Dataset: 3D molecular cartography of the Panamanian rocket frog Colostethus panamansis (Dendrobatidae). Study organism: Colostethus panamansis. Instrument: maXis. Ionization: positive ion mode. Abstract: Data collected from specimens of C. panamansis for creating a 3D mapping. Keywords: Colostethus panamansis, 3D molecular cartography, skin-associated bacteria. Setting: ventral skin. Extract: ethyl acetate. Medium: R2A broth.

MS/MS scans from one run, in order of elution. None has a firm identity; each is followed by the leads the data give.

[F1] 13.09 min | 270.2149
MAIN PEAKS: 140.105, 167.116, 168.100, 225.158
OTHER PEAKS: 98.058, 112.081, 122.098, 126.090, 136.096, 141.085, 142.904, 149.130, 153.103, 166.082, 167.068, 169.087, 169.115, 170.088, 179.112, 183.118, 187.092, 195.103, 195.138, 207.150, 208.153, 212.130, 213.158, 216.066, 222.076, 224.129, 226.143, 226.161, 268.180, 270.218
Best ion formula, uncertain: C14H28N3O2+. Estimated probability 0.86.
Fragment ions: 270.218 C14H28N3O2+ (precursor) | 225.158 C12H21N2O2+ (C2H7N lost) | 213.158 C11H21N2O2+ (C3H7N lost) | 207.150 C12H19N2O+ (C2H9NO lost) | 195.138 C12H19O2+ (C2H9N3 lost) | 168.100 C9H14NO2+ (C5H14N2 lost) | 167.116 C9H15N2O+ (C5H13NO lost) | 153.103 C8H13N2O+ (C6H15NO lost) | 149.130 C6H17N2O2+ (C8H11N lost) | 140.105 C8H14NO+ (C6H14N2O lost) | 126.090 C7H12NO+ (C7H16N2O lost) | 122.098 C8H12N+ (C6H16N2O2 lost)

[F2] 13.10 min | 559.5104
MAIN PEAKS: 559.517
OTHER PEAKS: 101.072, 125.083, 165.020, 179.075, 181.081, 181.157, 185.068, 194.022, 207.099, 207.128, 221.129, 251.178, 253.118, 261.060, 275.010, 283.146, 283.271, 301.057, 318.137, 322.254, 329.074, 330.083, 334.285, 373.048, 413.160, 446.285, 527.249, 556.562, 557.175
Best ion formula, uncertain: C34H68N2NaO2+. Another ion of the same compound would help confirm this.

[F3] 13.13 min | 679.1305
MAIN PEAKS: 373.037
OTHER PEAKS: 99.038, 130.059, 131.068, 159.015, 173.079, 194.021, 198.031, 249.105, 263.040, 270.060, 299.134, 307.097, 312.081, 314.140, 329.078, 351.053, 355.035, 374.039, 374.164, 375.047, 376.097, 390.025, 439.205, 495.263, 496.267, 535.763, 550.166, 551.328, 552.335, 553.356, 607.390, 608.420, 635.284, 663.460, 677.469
Formula candidates: C33H27O16+ 0.26.

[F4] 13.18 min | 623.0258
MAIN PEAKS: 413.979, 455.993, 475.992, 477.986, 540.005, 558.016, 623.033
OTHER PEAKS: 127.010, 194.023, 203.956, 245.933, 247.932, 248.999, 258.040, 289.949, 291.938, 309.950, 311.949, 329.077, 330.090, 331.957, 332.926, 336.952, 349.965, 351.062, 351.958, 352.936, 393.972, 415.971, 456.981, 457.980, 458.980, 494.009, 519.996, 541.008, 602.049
Reads as inorganic or metal-containing ion. Estimated probability 0.80.

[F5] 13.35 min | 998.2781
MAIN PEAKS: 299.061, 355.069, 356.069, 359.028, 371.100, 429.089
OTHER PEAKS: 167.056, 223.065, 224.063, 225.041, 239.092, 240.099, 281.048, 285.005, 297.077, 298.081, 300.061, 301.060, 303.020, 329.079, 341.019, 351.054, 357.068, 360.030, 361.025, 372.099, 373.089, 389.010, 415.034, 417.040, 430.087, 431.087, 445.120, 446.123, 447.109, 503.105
Reads as siloxane background ion. Estimated probability 0.95.

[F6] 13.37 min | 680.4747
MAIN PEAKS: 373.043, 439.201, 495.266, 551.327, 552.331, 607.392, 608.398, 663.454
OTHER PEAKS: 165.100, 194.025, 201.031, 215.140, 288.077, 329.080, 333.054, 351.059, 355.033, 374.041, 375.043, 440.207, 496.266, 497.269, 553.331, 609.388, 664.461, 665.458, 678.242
Best ion formula, uncertain: C42H67NO4P+. Estimated probability 0.63.
Fragment ions: 663.454 C42H64O4P+ (NH3 lost) | 607.392 C38H56O4P+ (C4H11N lost) | 551.327 C34H48O4P+ (C8H19N lost) | 495.266 C30H40O4P+ (C12H27N lost) | 439.201 C26H32O4P+

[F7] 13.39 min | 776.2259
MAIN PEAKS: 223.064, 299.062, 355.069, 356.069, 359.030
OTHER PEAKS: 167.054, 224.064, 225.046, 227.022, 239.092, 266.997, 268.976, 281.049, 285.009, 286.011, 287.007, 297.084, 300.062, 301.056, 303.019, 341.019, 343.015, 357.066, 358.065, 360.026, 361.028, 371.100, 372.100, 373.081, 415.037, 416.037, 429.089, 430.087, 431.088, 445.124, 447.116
Reads as siloxane background ion. Estimated probability 0.95.

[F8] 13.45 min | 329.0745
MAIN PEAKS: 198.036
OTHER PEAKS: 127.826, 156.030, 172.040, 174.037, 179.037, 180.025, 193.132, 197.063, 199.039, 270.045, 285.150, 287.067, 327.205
Formula candidates: C14H12F3N2O4+ 0.14.

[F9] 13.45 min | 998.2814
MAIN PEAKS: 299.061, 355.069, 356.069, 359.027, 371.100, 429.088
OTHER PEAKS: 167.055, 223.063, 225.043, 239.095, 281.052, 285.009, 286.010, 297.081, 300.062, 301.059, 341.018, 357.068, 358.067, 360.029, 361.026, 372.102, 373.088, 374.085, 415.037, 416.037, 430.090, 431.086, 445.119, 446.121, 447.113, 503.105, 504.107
Reads as siloxane background ion. Estimated probability 0.95.

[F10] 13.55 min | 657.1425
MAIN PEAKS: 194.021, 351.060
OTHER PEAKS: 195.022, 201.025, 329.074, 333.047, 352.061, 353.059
Formula candidates: C31H29O16+ 0.32.

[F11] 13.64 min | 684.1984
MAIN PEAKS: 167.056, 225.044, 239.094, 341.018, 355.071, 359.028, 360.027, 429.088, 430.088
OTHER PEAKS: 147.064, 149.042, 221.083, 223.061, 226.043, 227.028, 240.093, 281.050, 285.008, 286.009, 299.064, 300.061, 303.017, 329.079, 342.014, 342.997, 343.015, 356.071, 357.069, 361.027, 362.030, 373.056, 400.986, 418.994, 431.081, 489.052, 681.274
Reads as siloxane background ion. A better scan would help confirm this. Estimated probability 0.84.

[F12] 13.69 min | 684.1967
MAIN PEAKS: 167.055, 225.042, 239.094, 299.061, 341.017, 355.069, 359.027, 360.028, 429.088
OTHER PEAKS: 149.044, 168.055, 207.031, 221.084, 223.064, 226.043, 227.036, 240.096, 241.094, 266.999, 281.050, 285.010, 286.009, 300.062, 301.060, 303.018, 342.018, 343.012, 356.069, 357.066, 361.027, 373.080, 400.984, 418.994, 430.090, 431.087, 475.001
Reads as siloxane background ion. A better scan would help confirm this. Estimated probability 0.52.

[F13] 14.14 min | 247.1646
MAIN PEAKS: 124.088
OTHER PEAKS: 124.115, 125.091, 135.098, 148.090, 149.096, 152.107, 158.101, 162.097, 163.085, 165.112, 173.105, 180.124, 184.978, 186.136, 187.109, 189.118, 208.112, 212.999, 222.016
Best ion formula, uncertain: C12H19N6+. A better scan would help confirm this. Estimated probability 0.86.
Fragment ions: 180.124 C8H14N5+ (C4H5N lost) | 165.112 C8H13N4+ (C4H6N2 lost) | 124.088 C6H10N3+ (C6H9N3 lost)

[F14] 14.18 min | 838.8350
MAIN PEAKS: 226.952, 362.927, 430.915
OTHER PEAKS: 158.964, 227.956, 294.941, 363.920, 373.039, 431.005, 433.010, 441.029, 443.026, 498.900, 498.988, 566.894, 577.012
Probably not a sample metabolite as such: salt cluster ion, C12H12O24Na13+. Estimated probability 0.71.

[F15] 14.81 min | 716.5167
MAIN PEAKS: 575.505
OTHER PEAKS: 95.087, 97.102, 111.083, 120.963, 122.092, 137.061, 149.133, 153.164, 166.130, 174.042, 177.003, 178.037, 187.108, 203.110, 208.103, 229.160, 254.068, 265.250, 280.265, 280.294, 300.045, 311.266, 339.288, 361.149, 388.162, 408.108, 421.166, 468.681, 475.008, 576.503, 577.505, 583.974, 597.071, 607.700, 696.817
Best ion formula, uncertain: C39H75NO8P+. Likely class: Glycerophospholipids. Estimated probability 0.82.
Fragment ions: 575.505 C37H67O4+ (C2H8NO4P lost) | 339.288 C21H39O3+ | 280.265 C18H34NO+ | 265.250 C18H33O+ | 229.160 C16H21O+ | 97.102 C7H13+ | 95.087 C7H11+

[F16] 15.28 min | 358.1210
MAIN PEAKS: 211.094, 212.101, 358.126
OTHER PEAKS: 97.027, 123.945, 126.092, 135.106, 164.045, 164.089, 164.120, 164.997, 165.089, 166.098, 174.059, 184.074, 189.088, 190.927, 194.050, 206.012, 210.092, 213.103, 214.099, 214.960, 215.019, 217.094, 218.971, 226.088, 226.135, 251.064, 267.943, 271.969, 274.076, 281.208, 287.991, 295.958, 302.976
Formula candidates: C16H19F3N3OS+ 0.27; C18H17FN3O4+ 0.18.
